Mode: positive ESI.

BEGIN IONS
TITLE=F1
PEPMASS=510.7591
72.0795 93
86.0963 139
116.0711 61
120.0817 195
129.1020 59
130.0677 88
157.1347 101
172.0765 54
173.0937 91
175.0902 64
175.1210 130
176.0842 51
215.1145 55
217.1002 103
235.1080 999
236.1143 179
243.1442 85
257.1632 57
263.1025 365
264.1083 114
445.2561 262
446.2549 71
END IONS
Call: Low-mass fragments fit 157.1347 C8H17N2O+, 120.0817 C8H10N+, 116.0711 C5H10NO2+, 86.0963 C5H12N+. No confident formula. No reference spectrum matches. Retention 3.7 min.

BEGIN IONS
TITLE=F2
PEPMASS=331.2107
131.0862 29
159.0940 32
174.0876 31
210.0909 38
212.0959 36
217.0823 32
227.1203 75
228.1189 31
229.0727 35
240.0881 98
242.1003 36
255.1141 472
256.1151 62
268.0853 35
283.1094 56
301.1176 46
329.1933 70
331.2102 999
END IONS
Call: Low-mass fragments fit 174.0876 C6H12N3O3+, 131.0862 C10H11+. No confident formula. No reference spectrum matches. Retention 4.3 min.

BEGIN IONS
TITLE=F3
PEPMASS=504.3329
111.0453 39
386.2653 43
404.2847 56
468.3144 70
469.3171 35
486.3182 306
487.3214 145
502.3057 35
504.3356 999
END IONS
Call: Neutral losses: 2 H2O to 468.3144. Low-mass fragments fit 111.0453 C6H7O2+. No confident formula. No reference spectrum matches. Retention 5.5 min.

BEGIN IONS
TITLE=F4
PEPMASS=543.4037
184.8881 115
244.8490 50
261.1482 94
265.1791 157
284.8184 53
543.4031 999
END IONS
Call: Tentative composition C32H56NaO5+. This ion alone may not settle the call. Retention 9.7 min.

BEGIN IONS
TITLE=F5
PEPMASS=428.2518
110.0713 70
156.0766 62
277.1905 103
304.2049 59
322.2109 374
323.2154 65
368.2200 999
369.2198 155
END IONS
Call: Low-mass fragments fit 156.0766 C6H10N3O2+, 110.0713 C5H8N3+. No confident formula. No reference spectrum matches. Retention 3.2 min.

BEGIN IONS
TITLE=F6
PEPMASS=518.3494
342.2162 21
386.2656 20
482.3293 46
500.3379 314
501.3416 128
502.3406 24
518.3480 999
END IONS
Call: Neutral losses: H2O to 500.3379, 2 H2O to 482.3293. Assigned ions: 500.3379 C30H46NO5+, 482.3293 C30H44NO4+. Tentative composition C30H48NO6+. Retention 5.7 min.

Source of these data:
Sample origin: Homo sapiens
Mass spectrometer: maXis
Preparation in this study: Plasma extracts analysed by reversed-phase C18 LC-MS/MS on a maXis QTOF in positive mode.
Material: blood plasma
Method: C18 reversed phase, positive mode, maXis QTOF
Project: ONR - Human-Plasma - QTOF
Accession: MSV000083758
